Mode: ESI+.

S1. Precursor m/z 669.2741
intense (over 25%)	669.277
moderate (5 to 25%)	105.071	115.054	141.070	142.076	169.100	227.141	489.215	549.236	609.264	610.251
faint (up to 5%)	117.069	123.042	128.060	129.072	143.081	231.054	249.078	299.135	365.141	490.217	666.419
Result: Low-mass fragments fit 141.070 C11H9+, 105.071 C8H9+. Retention 4.0 min.

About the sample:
Organism: Homo sapiens
Acquired on: maXis
Run details: clinical group: rotavirus vaccine non-responder; recent antibiotic use: <1 month; material: stool; extract: ethanol extraction
Study: CMI - UVA Fecal Metabolomics 10.11.2018
Tags: CMI, GNPS, Fecal, Metabolomics
